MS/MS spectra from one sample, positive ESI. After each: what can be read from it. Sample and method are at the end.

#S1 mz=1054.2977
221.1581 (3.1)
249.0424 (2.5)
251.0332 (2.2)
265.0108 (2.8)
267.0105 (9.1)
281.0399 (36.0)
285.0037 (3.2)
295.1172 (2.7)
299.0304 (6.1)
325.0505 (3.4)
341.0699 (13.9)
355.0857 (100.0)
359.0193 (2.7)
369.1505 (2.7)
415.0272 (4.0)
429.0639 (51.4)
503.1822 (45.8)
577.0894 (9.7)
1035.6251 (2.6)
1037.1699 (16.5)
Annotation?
Likely siloxane background ion. This scan alone may not settle the call. Estimated probability 0.93. RT 1500 s.

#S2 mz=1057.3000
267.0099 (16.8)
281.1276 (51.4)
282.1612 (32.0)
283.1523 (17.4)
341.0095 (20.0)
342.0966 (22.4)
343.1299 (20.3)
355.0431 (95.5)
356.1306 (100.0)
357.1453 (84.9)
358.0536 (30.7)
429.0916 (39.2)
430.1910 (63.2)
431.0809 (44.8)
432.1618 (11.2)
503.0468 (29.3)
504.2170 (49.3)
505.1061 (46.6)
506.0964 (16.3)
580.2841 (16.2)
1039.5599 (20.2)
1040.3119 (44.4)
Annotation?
Likely siloxane background ion. This scan alone may not settle the call. Estimated probability 0.91. RT 1502 s.

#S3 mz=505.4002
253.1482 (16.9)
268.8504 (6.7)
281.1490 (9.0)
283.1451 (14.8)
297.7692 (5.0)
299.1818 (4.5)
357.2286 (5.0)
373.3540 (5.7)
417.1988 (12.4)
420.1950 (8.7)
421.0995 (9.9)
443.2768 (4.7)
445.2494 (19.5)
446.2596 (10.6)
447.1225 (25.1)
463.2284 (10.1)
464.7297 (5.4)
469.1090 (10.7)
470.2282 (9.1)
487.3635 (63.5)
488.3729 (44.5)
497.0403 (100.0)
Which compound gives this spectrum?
Best ion formula, uncertain: C30H53N2O4+. This scan alone may not settle the call. RT 1511 s.

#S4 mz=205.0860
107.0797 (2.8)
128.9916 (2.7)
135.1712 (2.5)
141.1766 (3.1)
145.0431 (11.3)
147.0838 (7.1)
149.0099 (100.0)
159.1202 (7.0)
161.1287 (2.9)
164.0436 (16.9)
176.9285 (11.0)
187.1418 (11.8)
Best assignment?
Composition C12H13O3+; not identified further. This scan alone may not settle the call. Much of the strong signal is not assigned to this ion. RT 1514 s.

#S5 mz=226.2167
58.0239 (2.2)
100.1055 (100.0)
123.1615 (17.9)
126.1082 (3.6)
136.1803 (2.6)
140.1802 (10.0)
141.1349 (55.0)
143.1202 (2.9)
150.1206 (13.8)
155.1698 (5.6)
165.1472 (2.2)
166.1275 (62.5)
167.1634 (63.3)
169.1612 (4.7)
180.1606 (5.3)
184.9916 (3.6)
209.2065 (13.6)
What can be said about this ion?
Best ion formula, uncertain: C14H28NO+. This scan alone may not settle the call. Much of the strong signal is not assigned to this ion. RT 1514 s.

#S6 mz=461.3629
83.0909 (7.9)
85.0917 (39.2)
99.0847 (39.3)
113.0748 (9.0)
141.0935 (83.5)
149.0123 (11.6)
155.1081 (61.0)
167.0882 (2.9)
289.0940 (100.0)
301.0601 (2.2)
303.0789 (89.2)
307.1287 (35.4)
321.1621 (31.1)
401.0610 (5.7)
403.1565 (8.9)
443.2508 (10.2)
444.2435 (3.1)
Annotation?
Composition C29H49O4+; not identified further. This scan alone may not settle the call. Much of the strong signal is not assigned to this ion. RT 1517 s.

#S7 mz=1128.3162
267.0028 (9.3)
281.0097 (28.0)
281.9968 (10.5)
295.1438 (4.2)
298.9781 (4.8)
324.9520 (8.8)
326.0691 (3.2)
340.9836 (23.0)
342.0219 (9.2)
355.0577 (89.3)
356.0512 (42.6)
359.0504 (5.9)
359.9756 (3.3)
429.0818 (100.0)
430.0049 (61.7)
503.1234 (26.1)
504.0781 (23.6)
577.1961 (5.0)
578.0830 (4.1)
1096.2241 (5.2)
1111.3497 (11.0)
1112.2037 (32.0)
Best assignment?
Likely siloxane background ion. This scan alone may not settle the call. Estimated probability 0.93. RT 1523 s.

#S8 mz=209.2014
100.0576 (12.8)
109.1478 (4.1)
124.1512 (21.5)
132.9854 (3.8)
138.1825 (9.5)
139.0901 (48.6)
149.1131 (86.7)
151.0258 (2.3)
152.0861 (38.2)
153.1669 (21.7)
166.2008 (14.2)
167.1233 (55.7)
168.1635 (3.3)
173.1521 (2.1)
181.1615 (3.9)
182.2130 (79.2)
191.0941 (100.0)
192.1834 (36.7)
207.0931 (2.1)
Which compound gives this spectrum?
Composition C13H25N2+; not identified further. This scan alone may not settle the call. RT 1531 s.

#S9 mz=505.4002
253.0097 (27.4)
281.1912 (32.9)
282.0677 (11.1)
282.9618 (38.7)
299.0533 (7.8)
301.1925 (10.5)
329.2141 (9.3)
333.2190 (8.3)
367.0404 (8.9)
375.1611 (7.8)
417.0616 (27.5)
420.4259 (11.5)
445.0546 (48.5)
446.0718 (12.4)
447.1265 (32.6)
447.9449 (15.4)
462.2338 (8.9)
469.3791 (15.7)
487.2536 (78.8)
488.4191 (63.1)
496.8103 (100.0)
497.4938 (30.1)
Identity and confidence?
Neutral losses: 2 H2O to 469.3791. Best ion formula, uncertain: C30H53N2O4+. This scan alone may not settle the call. Much of the strong signal is not assigned to this ion. RT 1531 s.

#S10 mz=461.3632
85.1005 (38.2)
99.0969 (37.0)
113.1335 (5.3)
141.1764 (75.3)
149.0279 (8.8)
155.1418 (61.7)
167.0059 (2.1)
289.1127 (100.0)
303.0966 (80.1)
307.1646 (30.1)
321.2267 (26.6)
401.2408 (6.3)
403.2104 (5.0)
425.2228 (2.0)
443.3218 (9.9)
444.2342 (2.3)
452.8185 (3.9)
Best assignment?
Composition C29H49O4+; not identified further. This scan alone may not settle the call. Much of the strong signal is not assigned to this ion. RT 1538 s.

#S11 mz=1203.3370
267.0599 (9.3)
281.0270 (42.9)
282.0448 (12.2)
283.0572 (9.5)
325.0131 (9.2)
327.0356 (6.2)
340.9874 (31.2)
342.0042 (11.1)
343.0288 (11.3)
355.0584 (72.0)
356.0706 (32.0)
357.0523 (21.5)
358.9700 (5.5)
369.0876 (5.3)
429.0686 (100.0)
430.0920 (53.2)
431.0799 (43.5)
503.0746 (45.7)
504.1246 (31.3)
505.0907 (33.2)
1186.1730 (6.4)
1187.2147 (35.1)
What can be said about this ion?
Likely siloxane background ion. This scan alone may not settle the call. Estimated probability 0.93. RT 1543 s.

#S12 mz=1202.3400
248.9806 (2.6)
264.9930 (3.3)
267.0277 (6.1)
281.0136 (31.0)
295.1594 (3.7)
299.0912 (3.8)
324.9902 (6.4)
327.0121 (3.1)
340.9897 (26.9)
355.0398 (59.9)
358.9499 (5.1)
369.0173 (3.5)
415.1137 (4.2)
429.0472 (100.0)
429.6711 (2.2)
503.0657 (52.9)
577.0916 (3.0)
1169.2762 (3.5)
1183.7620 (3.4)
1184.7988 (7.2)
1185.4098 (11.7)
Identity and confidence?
Likely siloxane background ion. This scan alone may not settle the call. Estimated probability 0.93. RT 1545 s.

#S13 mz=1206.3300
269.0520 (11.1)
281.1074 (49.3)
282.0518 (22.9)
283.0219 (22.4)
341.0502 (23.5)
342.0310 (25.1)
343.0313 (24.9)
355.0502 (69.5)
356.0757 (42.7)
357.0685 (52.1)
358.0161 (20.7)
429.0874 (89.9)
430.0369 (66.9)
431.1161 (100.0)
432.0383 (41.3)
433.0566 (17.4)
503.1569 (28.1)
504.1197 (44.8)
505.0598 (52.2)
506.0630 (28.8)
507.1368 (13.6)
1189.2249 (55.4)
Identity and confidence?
Likely siloxane background ion. This scan alone may not settle the call. Estimated probability 0.93. RT 1546 s.

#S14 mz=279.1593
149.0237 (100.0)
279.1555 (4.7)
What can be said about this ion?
Ion C16H23O4+, likely [M+H]+ of C16H22O4; structure open. Class: Benzene and substituted derivatives. Estimated probability 0.87. RT 1547 s.
Possible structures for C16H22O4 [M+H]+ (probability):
Diisobutyl phthalate, CC(C)COC(=O)c1ccccc1C(=O)OCC(C)C: 30%
Dibutyl phthalate, CCCCOC(=O)c1ccccc1C(=O)OCCCC: 7%
Octyl hydrogen phthalate, CCCCCCCCOC(=O)c1ccccc1C(=O)O: 6%
none of these: 57%

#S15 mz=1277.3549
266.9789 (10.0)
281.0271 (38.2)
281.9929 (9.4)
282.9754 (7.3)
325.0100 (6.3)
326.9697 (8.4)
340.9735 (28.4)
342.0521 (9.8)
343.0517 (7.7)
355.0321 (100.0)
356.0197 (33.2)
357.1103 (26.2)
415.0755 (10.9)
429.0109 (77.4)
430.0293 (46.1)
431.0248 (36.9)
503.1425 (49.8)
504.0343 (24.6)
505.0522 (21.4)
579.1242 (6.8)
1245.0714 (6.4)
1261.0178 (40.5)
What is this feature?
Likely siloxane background ion. This scan alone may not settle the call. Estimated probability 0.93. RT 1563 s.

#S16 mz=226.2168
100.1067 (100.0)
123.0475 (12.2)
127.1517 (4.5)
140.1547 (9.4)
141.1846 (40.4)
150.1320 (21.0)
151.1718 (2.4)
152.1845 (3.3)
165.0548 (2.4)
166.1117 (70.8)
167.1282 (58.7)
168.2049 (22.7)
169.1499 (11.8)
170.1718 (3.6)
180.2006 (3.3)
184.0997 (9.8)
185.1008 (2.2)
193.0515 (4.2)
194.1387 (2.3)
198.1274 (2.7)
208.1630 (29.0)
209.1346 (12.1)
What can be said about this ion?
Best ion formula, uncertain: C14H28NO+. This scan alone may not settle the call. Much of the strong signal is not assigned to this ion. RT 1571 s.

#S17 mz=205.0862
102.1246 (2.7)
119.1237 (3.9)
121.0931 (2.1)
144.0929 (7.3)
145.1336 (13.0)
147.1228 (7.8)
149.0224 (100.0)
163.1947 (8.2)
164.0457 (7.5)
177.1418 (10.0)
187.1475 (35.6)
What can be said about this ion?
Best ion formula, uncertain: C12H13O3+. This scan alone may not settle the call. RT 1572 s.

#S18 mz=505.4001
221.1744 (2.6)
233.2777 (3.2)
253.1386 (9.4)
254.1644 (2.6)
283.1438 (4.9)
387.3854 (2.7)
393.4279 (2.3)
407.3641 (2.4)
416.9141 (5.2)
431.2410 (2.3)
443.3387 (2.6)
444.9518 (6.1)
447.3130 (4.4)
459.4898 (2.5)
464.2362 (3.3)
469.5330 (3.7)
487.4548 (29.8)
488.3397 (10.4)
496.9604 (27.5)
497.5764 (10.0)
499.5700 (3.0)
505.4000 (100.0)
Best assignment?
Best ion formula, uncertain: C30H53N2O4+. This scan alone may not settle the call. RT 1577 s.

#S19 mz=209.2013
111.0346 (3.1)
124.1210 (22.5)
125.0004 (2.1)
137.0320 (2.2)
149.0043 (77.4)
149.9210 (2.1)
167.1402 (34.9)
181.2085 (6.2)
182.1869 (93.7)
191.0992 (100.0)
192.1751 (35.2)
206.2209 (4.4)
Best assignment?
Neutral losses: NH3 to 192.1751. Composition C13H25N2+; not identified further. This scan alone may not settle the call. RT 1578 s.

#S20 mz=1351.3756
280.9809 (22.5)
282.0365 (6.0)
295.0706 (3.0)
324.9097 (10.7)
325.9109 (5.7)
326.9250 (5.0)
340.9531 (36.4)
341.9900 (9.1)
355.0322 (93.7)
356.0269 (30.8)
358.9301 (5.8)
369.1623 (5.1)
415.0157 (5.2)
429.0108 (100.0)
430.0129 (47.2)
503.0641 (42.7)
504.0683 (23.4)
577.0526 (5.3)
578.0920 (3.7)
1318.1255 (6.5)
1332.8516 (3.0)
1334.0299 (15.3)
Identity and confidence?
Likely siloxane background ion. This scan alone may not settle the call. Estimated probability 0.93. RT 1580 s.

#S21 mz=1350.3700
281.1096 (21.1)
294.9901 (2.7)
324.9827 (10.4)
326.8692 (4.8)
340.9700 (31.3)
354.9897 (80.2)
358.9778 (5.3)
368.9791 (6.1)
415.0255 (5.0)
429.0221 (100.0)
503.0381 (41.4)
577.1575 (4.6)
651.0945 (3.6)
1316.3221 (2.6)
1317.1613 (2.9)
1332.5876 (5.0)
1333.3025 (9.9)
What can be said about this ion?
Likely siloxane background ion. This scan alone may not settle the call. Estimated probability 0.93. RT 1581 s.

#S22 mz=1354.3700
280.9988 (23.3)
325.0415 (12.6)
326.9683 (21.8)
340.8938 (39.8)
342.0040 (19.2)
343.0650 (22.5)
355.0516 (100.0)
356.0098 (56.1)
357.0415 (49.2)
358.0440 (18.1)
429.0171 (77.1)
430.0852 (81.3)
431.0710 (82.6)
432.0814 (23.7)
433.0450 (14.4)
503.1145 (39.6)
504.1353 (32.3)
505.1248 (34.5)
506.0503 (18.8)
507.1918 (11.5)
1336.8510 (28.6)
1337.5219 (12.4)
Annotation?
Likely siloxane background ion. This scan alone may not settle the call. Estimated probability 0.93. RT 1582 s.

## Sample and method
Acquired on: LTQ Velos ETD
Sample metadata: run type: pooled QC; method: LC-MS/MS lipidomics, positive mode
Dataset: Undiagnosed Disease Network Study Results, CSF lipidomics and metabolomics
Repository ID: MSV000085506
